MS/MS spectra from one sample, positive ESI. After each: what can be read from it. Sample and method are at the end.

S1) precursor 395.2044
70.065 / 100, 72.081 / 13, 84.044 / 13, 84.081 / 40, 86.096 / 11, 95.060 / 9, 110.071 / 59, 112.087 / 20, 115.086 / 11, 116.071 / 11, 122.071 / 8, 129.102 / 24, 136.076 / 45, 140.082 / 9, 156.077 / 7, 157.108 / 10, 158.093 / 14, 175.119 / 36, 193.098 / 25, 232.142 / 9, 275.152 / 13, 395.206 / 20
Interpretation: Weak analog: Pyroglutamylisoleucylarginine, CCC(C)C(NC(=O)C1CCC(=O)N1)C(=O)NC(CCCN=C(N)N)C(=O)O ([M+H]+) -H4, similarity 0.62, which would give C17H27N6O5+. Formula candidates: C17H27N6O5+ 0.47. Fragments with one fitting formula: 157.108 C6H13N4O+, 140.082 C6H10N3O+, 136.076 C8H10NO+, 129.102 C6H13N2O+, 122.071 C6H8N3+, 116.071 C5H10NO2+, 115.086 C5H11N2O+, 112.087 C5H10N3+, 110.071 C5H8N3+, 95.060 C5H7N2+, 86.096 C5H12N+, 84.081 C5H10N+, 84.044 C4H6NO+, 72.081 C4H10N+, 70.065 C4H8N+. Possible markers: 136.076 (tyrosine immonium), 110.071 (histidine immonium), 84.081 (lysine or pipecolate immonium). Retention time: 1.1 min.

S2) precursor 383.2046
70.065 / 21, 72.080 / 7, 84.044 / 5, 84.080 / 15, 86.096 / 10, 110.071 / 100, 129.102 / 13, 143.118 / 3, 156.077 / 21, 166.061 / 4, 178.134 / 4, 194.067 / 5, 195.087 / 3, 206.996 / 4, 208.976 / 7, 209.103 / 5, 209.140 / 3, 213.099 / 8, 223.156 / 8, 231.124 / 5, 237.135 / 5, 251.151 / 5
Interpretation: Ion formula probably C16H27N6O5+. Retention time: 1.1 min.
Fragment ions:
- 70.065 C4H8N+
- 72.080 C4H10N+
- 84.044 C4H6NO+
- 84.080 C5H10N+
- 86.096 C5H12N+
- 110.071 C5H8N3+
- 129.102 C6H13N2O+
- 156.077 C6H10N3O2+
- 166.061 C7H8N3O2+
- 178.134 C10H16N3+
- 194.067 C7H8N5O2+ (C9H19NO3 lost)
- 209.103 C9H13N4O2+ (C7H14N2O3 lost)
- 213.099 C8H13N4O3+ (C8H14N2O2 lost)
- 223.156 C11H19N4O+ (C5H8N2O4 lost)
- 231.124 C12H15N4O+ (C4H12N2O4 lost)
- 237.135 C11H17N4O2+ (C5H10N2O3 lost)
- 251.151 C12H19N4O2+ (C4H8N2O3 lost)

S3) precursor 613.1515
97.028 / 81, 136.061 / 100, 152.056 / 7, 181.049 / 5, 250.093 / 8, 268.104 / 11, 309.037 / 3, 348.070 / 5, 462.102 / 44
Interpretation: C20H26N10O11P+; most likely C20H25N10O11P as [M+H]+. No structure assigned. Class: Purine nucleotides. Retention time: 1.2 min.
Fragment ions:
- 97.028 C5H5O2+
Candidates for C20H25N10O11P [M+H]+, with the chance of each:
- Nc1nc2c(ncn2C2OC(CO)C(OP(=O)(O)OCC3OC(n4cnc5c(N)ncnc54)C(O)C3O)C2O)c(=O)[nH]1 (14%)
- Nc1nc2c(ncn2C2OC(CO)C(O)C2OP(=O)(O)OCC2OC(n3cnc4c(N)ncnc43)C(O)C2O)c(=O)[nH]1 (10%)
- Nc1nc2c(ncn2C2OC(COP(=O)(O)OC3C(CO)OC(n4cnc5c(N)ncnc54)C3O)C(O)C2O)c(=O)[nH]1 (8%)
- none of these (68%)

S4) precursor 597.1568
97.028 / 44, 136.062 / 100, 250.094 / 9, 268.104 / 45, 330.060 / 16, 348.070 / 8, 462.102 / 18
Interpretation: [M+H]+ of C20H25N10O10P; a weak lead is Nc1ncnc2c1ncn2C1OC(COP(=O)(O)OC2C(CO)OC(n3cnc4c(N)ncnc43)C2O)C(O)C1O or something close to it. Retention time: 1.2 min.
Fragment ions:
- 97.028 C5H5O2+
- 136.062 C5H6N5+
- 250.094 C10H12N5O3+
Candidates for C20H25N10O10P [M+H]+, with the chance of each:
- Nc1ncnc2c1ncn2C1OC(COP(=O)(O)OC2C(CO)OC(n3cnc4c(N)ncnc43)C2O)C(O)C1O (32%)
- Nc1ncnc2c1ncn2C1OC(COP(=O)(O)OC2C(O)C(CO)OC2n2cnc3c(N)ncnc32)C(O)C1O (10%)
- Nc1ncnc2c1ncn2C1OC(COP(=O)(O)OCC2OC(n3cnc4c(N)ncnc43)C(O)C2O)C(O)C1O (4%)
- COC1OC(n2cnc3c(N)ncnc32)C(O)C1OP(=O)(O)OCC1OC(n2cnc3c(N)ncnc32)C(O)C1O (4%)
- none of these (50%)

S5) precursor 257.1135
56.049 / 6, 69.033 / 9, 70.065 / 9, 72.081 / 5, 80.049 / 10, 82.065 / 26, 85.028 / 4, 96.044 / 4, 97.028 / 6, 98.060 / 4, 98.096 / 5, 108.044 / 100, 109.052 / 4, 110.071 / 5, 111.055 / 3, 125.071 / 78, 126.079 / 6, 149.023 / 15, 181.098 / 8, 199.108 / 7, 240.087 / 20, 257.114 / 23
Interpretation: Tentatively 1-(beta-Ribofuranosyl)-1,4-dihydronicotinamide, NC(=O)C1=CN(C2OC(CO)C(O)C2O)C=CC1 (C11H16N2O5, [M+H]+). Retention time: 1.2 min.
Fragment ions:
- 56.049 C3H6N+
- 69.033 C4H5O+ (C7H12N2O4 lost)
- 70.065 C4H8N+ (C7H9NO5 lost)
- 72.081 C4H10N+ (C7H7NO5 lost)
- 80.049 C5H6N+ (C6H11NO5 lost)
- 82.065 C5H8N+ (C6H9NO5 lost)
- 85.028 C4H5O2+ (C7H12N2O3 lost)
- 96.044 C5H6NO+ (C6H11NO4 lost)
- 97.028 C5H5O2+ (C6H12N2O3 lost)
- 98.096 C6H12N+ (C5H5NO5 lost)
- 108.044 C6H6NO+ (C5H11NO4 lost)
- 125.071 C6H9N2O+ (C5H8O4 lost)
- 149.023 C8H5O3+ (C3H12N2O2 lost)
- 181.098 C9H13N2O2+ (C2H4O3 lost)
- 199.108 C9H15N2O3+ (C2H2O2 lost)
- 240.087 C11H14NO5+ (NH3 lost)
- 257.114 C11H17N2O5+ precursor
Candidates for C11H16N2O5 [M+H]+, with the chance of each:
- 1-(beta-Ribofuranosyl)-1,4-dihydronicotinamide, NC(=O)C1=CN(C2OC(CO)C(O)C2O)C=CC1 (52%)
- none of these (48%)

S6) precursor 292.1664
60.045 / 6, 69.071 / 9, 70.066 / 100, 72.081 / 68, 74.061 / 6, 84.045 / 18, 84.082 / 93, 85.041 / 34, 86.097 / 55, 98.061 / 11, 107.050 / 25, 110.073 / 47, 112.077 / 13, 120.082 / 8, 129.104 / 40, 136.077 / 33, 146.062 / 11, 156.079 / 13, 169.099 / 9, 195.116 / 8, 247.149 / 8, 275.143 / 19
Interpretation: C15H22N3O3+; most likely C15H21N3O3 as [M+H]+. No structure assigned. A better scan would help confirm this. Retention time: 1.3 min.
Fragment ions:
- 60.045 C2H6NO+
- 69.071 C5H9+
- 70.066 C4H8N+
- 72.081 C4H10N+
- 74.061 C3H8NO+
- 84.045 C4H6NO+
- 84.082 C5H10N+
- 85.041 C3H5N2O+
- 86.097 C5H12N+

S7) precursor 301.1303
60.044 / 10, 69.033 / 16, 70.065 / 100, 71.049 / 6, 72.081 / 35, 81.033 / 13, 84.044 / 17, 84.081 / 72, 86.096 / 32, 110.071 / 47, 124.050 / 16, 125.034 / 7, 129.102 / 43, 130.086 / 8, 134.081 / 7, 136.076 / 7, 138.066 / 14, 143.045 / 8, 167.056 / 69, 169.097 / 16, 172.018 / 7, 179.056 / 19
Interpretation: C15H17N4O3+; most likely C15H16N4O3 as [M+H]+. No structure assigned. A better scan would help confirm this. Retention time: 1.3 min.
Fragment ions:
- 60.044 C2H6NO+
- 69.033 C4H5O+
- 70.065 C4H8N+
- 71.049 C4H7O+
- 72.081 C4H10N+
- 81.033 C5H5O+
- 84.044 C4H6NO+
- 84.081 C5H10N+
- 86.096 C5H12N+
- 110.071 C5H8N3+ (C10H9NO3 lost)
- 124.050 C5H6N3O+ (C10H11NO2 lost)
- 125.034 C5H5N2O2+ (C10H12N2O lost)
- 130.086 C6H12NO2+ (C9H5N3O lost)
- 134.081 C5H12NO3+ (C10H5N3 lost)
- 136.076 C8H10NO+ (C7H7N3O2 lost)
- 138.066 C6H8N3O+ (C9H9NO2 lost)
- 143.045 C5H7N2O3+ (C10H10N2 lost)
- 167.056 C6H7N4O2+ (C9H10O lost)
- 169.097 C8H13N2O2+ (C7H4N2O lost)
- 179.056 C7H7N4O2+ (C8H10O lost)
Candidates, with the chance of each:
- O=C1NC(Cc2cnc[nH]2)C(=O)NC1Cc1ccc(O)cc1 as [M+H]+ (in silico) (17%)
- YH dipeptide, NC(Cc1ccc(O)cc1)C(=O)NC(Cc1cnc[nH]1)C(=O)O as [M+H-H2O]+ (5%)
- none of these (78%)

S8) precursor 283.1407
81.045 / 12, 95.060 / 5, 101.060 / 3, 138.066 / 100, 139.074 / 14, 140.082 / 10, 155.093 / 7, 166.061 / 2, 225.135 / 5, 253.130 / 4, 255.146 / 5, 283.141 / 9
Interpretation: C12H19N4O4+; most likely C12H18N4O4 as [M+H]+. No structure assigned. Retention time: 1.3 min.
Fragment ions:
- 81.045 C4H5N2+
- 95.060 C5H7N2+ (C7H12N2O4 lost)
- 138.066 C6H8N3O+ (C6H11NO3 lost)
- 139.074 C6H9N3O+•
- 140.082 C6H10N3O+ (C6H9NO3 lost)
- 155.093 C6H11N4O+ (C6H8O3 lost)
- 225.135 C10H17N4O2+ (C2H2O2 lost)
- 253.130 C11H17N4O3+ (CH2O lost)
- 255.146 C11H19N4O3+ (CO lost)
- 283.141 C12H19N4O4+ precursor

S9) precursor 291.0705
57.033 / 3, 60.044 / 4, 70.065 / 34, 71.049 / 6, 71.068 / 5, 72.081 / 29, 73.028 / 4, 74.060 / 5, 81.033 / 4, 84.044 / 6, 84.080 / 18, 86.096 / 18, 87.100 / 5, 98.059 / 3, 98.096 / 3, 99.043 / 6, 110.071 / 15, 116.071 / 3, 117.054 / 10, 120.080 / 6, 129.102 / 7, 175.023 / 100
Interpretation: C10H12N4NaO5+; most likely C10H12N4O5 as [M+Na]+. No structure assigned. Retention time: 1.3 min.
Fragment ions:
- 70.065 C4H8N+
- 71.049 C4H7O+
- 72.081 C4H10N+
- 73.028 C3H5O2+
- 74.060 C3H8NO+
- 84.044 C4H6NO+
- 84.080 C5H10N+
- 99.043 C5H7O2+ (C5H5N4NaO3 lost)
- 110.071 C5H8N3+ (C5H4NNaO5 lost)
- 117.054 C5H9O3+ (C5H3N4NaO2 lost)
- 120.080 C8H10N+ (C2H2N3NaO5 lost)
- 175.023 C5H4N4NaO2+ (C5H8O3 lost)
Candidates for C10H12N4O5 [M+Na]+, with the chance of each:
- O=c1[nH]c(=O)c2ncn(C3CC(O)C(CO)O3)c2[nH]1 (15%)
- xanthosine, O=c1nc(O)c2c(ncn2C2CC(O)C(CO)O2)[nH]1 (5%)
- none of these (80%)

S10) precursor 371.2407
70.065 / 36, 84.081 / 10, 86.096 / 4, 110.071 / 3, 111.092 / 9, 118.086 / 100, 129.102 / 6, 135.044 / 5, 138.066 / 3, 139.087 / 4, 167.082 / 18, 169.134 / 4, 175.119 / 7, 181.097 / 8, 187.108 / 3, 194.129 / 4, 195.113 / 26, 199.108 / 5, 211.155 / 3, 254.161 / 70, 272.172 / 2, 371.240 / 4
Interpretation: Formula candidates: C16H31N6O4+ 0.23. Fragments with one fitting formula: 167.082 C8H11N2O2+, 129.102 C6H13N2O+, 118.086 C5H12NO2+, 111.092 C6H11N2+, 84.081 C5H10N+, 70.065 C4H8N+. Possible markers: 70.065 (proline immonium). Retention time: 1.3 min.

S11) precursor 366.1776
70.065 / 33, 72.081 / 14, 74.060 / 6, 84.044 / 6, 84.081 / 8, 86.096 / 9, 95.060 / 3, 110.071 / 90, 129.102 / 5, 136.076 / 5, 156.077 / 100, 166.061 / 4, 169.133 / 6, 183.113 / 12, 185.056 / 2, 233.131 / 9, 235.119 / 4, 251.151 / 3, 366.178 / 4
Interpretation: Ion formula probably C16H24N5O5+. Retention time: 1.3 min.
Fragment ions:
- 70.065 C4H8N+
- 72.081 C4H10N+
- 74.060 C3H8NO+
- 84.044 C4H6NO+
- 84.081 C5H10N+
- 86.096 C5H12N+
- 110.071 C5H8N3+
- 129.102 C6H13N2O+
- 136.076 C8H10NO+
- 156.077 C6H10N3O2+
- 166.061 C7H8N3O2+
- 169.133 C9H17N2O+ (C7H7N3O4 lost)
- 183.113 C9H15N2O2+ (C7H9N3O3 lost)
- 235.119 C11H15N4O2+ (C5H9NO3 lost)
- 366.178 C16H24N5O5+ precursor

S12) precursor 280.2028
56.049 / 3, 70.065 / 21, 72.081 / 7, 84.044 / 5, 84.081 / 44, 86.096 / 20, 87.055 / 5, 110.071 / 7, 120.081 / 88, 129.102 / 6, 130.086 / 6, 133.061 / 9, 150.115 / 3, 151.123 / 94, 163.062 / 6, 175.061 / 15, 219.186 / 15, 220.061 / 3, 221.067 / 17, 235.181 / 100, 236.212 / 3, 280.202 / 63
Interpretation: Ion formula probably C15H26N3O2+. Retention time: 1.3 min.
Fragment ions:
- 70.065 C4H8N+
- 72.081 C4H10N+
- 84.044 C4H6NO+ (C11H20N2O lost)
- 84.081 C5H10N+ (C10H16N2O2 lost)
- 86.096 C5H12N+ (C10H14N2O2 lost)
- 87.055 C3H7N2O+ (C12H19NO lost)
- 110.071 C5H8N3+ (C10H18O2 lost)
- 120.081 C8H10N+ (C7H16N2O2 lost)
- 129.102 C6H13N2O+ (C9H13NO lost)
- 130.086 C6H12NO2+ (C9H14N2 lost)
- 151.123 C9H15N2+ (C6H11NO2 lost)
- 219.186 C14H23N2+ (CH3NO2 lost)
- 235.181 C14H23N2O+ (CH3NO lost)
- 280.202 C15H26N3O2+ precursor

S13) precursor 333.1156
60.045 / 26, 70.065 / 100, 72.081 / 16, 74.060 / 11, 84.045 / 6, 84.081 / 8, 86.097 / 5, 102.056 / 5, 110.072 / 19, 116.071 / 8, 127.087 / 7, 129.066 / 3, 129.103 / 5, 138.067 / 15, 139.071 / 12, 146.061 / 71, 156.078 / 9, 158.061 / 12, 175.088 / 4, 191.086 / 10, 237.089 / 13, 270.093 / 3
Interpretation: Ion formula probably C13H18N4NaO5+. This ion alone may not settle the call. Retention time: 1.4 min.
Fragment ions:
- 60.045 C2H6NO+
- 70.065 C4H8N+
- 72.081 C4H10N+
- 74.060 C3H8NO+
- 84.045 C4H6NO+
- 84.081 C5H10N+
- 86.097 C5H12N+
- 102.056 C4H8NO2+
- 110.072 C5H8N3+
- 116.071 C5H10NO2+
- 127.087 C6H11N2O+
- 129.103 C6H13N2O+
- 138.067 C8H10O2+•
- 139.071 C3H11N2O4+ (C10H7N2NaO lost)
- 156.078 C9H11NNa+ (C4H7N3O5 lost)

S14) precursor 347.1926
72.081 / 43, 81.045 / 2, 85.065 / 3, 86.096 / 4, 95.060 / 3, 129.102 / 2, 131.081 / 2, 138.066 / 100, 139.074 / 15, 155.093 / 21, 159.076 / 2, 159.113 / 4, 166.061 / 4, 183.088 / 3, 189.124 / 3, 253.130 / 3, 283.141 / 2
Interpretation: C14H27N4O6+; most likely C14H26N4O6 as [M+H]+. No structure assigned. A better scan would help confirm this. Retention time: 1.4 min.
Fragment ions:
- 72.081 C4H10N+
- 86.096 C5H12N+
- 138.066 C6H8N3O+
- 139.074 C6H9N3O+•
- 155.093 C6H11N4O+ (C8H16O5 lost)
- 166.061 C7H8N3O2+ (C7H19NO4 lost)
Candidates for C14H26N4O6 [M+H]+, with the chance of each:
- Ile-Asn-Thr, CCC(C)C(N)C(=O)NC(CC(N)=O)C(=O)NC(C(=O)O)C(C)O (30%)
- Leu-Asn-Thr, CC(C)CC(N)C(=O)NC(CC(N)=O)C(=O)NC(C(=O)O)C(C)O (5%)
- none of these (65%)

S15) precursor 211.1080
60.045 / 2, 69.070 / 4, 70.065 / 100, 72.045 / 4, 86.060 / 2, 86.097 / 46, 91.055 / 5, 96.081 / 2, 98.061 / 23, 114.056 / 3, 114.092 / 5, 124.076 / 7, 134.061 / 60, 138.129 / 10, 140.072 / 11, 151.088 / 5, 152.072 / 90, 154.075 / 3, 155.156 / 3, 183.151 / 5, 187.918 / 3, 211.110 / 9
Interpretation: C10H15N2O3+; most likely C10H14N2O3 as [M+H]+. No structure assigned. Class: Carboxylic acids and derivatives. A better scan would help confirm this. Retention time: 1.4 min.
Fragment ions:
- 69.070 C5H9+ (C5H6N2O3 lost)
- 70.065 C4H8N+ (C6H7NO3 lost)
- 86.097 C5H12N+ (C5H3NO3 lost)
- 91.055 C7H7+ (C3H8N2O3 lost)
- 98.061 C5H8NO+ (C5H7NO2 lost)
- 114.092 C6H12NO+ (C4H3NO2 lost)
- 124.076 C7H10NO+ (C3H5NO2 lost)
- 134.061 C8H8NO+ (C2H7NO2 lost)
- 140.072 C7H10NO2+ (C3H5NO lost)
- 211.110 C10H15N2O3+ precursor
Candidates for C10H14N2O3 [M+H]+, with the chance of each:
- Cyclic-Pro-hyp, O=C1C2CC(O)CN2C(=O)C2CCCN12 (32%)
- none of these (68%)

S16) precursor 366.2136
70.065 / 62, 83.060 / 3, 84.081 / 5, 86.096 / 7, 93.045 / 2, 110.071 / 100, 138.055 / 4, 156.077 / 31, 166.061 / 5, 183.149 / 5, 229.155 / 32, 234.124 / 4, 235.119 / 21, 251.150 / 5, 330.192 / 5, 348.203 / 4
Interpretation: C17H28N5O4+; most likely C17H27N5O4 as [M+H]+. No structure assigned. Retention time: 1.4 min.
Fragment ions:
- 70.065 C4H8N+
- 84.081 C5H10N+
- 86.096 C5H12N+
- 110.071 C5H8N3+
- 138.055 C7H8NO2+
- 156.077 C6H10N3O2+
- 166.061 C7H8N3O2+
- 183.149 C10H19N2O+ (C7H9N3O3 lost)
- 229.155 C11H21N2O3+ (C6H7N3O lost)
- 235.119 C11H15N4O2+ (C6H13NO2 lost)
- 251.150 C12H19N4O2+ (C5H9NO2 lost)
- 330.192 C17H24N5O2+ (2 H2O lost)
Candidates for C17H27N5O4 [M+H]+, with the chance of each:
- CC(C)CC(NC(=O)C1CCCN1C(=O)C(N)Cc1cnc[nH]1)C(=O)O (28%)
- CCC(C)C(NC(=O)C1CCCN1C(=O)C(N)Cc1cnc[nH]1)C(=O)O (17%)
- none of these (55%)

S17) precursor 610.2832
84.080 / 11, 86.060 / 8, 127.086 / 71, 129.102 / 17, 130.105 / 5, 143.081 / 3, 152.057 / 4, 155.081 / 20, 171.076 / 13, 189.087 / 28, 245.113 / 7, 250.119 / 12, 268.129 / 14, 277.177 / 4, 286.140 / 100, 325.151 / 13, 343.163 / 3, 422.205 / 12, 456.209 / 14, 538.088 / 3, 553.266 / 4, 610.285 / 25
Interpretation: [M+H]+ of C26H39N7O10; a weak lead is NCC(=O)N1CCCC1C(=O)N1CC(O)CC1C(=O)NCC(=O)N1CCCC1C(=O)N1CC(O)CC1C(=O)NCC(=O)O or something close to it. Retention time: 1.4 min.
Fragment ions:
- 84.080 C5H10N+
- 86.060 C4H8NO+
- 127.086 C6H11N2O+
- 129.102 C6H13N2O+
- 155.081 C7H11N2O2+
- 171.076 C7H11N2O3+
- 189.087 C7H13N2O4+
- 245.113 C10H17N2O5+
- 250.119 C12H16N3O3+
- 325.151 C14H21N4O5+
- 456.209 C19H30N5O8+ (C7H10N2O2 lost)
- 610.285 C26H40N7O10+ precursor
Candidates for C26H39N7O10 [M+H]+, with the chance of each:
- NCC(=O)N1CCCC1C(=O)N1CC(O)CC1C(=O)NCC(=O)N1CCCC1C(=O)N1CC(O)CC1C(=O)NCC(=O)O (60%)
- none of these (40%)

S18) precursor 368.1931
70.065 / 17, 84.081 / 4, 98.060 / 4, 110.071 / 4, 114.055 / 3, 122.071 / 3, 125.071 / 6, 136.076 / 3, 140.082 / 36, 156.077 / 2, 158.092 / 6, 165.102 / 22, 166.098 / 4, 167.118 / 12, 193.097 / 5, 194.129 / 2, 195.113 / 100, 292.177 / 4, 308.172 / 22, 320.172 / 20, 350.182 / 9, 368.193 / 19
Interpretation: Ion formula probably C16H26N5O5+. Retention time: 1.4 min.
Fragment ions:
- 70.065 C4H8N+
- 110.071 C5H8N3+
- 125.071 C6H9N2O+
- 140.082 C6H10N3O+
- 158.092 C6H12N3O2+
- 165.102 C9H13N2O+
- 167.118 C9H15N2O+
- 193.097 C10H13N2O2+ (C6H13N3O3 lost)
- 195.113 C10H15N2O2+ (C6H11N3O3 lost)
- 308.172 C14H22N5O3+ (C2H4O2 lost)
- 320.172 C15H22N5O3+ (CH4O2 lost)
- 350.182 C16H24N5O4+ (H2O lost)
- 368.193 C16H26N5O5+ precursor

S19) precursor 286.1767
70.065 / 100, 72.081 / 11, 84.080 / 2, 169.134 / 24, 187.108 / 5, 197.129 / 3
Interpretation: [M+H]+ of C13H23N3O4; a weak lead is Pro-Val-Ala, CC(NC(=O)C(NC(=O)C1CCCN1)C(C)C)C(=O)O or something close to it. Retention time: 1.5 min.
Fragment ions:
- 70.065 C4H8N+
- 72.081 C4H10N+
- 169.134 C9H17N2O+ (C4H7NO3 lost)
- 187.108 C8H15N2O3+ (C5H9NO lost)
Candidates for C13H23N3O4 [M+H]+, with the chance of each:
- Pro-Val-Ala, CC(NC(=O)C(NC(=O)C1CCCN1)C(C)C)C(=O)O (69%)
- none of these (31%)

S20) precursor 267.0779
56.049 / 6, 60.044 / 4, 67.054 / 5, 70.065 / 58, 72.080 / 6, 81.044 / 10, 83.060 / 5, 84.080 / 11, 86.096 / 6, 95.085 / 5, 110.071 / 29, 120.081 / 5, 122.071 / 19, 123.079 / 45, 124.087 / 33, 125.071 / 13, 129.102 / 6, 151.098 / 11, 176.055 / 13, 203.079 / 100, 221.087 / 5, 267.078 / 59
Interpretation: Ion formula probably C15H11N2O3+. May be an in-source fragment. Some main peaks are unassigned, so the spectrum may be mixed. Retention time: 1.5 min.

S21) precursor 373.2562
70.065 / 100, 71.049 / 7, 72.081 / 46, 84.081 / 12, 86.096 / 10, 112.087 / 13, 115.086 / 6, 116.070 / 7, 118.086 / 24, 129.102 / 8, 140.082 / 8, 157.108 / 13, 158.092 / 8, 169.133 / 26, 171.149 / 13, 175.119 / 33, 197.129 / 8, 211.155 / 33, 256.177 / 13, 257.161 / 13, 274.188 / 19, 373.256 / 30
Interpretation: C16H33N6O4+; most likely C16H32N6O4 as [M+H]+. No structure assigned. A better scan would help confirm this. Retention time: 1.5 min.
Fragment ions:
- 70.065 C4H8N+
- 71.049 C4H7O+
- 72.081 C4H10N+
- 84.081 C5H10N+
- 86.096 C5H12N+
- 112.087 C5H10N3+
- 115.086 C5H11N2O+
- 116.070 C5H10NO2+
- 118.086 C5H12NO2+
- 129.102 C6H13N2O+
- 140.082 C6H10N3O+
- 157.108 C6H13N4O+
- 158.092 C6H12N3O2+
- 169.133 C9H17N2O+
- 171.149 C9H19N2O+
- 175.119 C6H15N4O2+ (C10H18N2O2 lost)
- 197.129 C10H17N2O2+ (C6H16N4O2 lost)
- 211.155 C10H19N4O+ (C6H14N2O3 lost)
- 256.177 C11H22N5O2+ (C5H11NO2 lost)
- 257.161 C11H21N4O3+ (C5H12N2O lost)
- 274.188 C11H24N5O3+ (C5H9NO lost)
- 373.256 C16H33N6O4+ precursor
Candidates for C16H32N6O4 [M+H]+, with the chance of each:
- Arg-Val-Val, CC(C)C(NC(=O)C(NC(=O)C(N)CCCN=C(N)N)C(C)C)C(=O)O (41%)
- none of these (59%)

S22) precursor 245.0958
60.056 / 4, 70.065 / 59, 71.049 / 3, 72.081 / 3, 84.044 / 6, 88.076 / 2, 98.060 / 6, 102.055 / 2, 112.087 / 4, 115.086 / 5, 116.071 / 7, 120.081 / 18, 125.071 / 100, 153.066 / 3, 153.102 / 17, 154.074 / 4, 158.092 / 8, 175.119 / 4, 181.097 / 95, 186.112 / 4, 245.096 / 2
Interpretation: [M+H]+ of C10H16N2O3S; a weak lead is Cyclo(L-Pro-OMet), C[S+]([O-])CCC1NC(=O)C2CCCN2C1=O or something close to it. Retention time: 1.5 min.
Fragment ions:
- 70.065 C4H8N+ (C6H9NO3S lost)
- 84.044 C4H6NO+ (C6H11NO2S lost)
- 98.060 C5H8NO+ (C5H9NO2S lost)
- 115.086 C5H11N2O+ (C5H6O2S lost)
- 116.071 C5H10NO2+ (C5H7NOS lost)
- 120.081 C8H10N+ (C2H7NO3S lost)
- 125.071 C6H9N2O+ (C4H8O2S lost)
- 153.102 C8H13N2O+ (C2H4O2S lost)
- 181.097 C9H13N2O2+ (CH4OS lost)
- 245.096 C10H17N2O3S+ precursor
Candidates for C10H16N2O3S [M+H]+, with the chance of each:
- Cyclo(L-Pro-OMet), C[S+]([O-])CCC1NC(=O)C2CCCN2C1=O (63%)
- none of these (37%)

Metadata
Source: Burkholderia
Instrument: Orbitrap ID-X
Medium: M20
Extract: XAD resin
Method: Orbitrap ID-X LC-MS/MS
Project: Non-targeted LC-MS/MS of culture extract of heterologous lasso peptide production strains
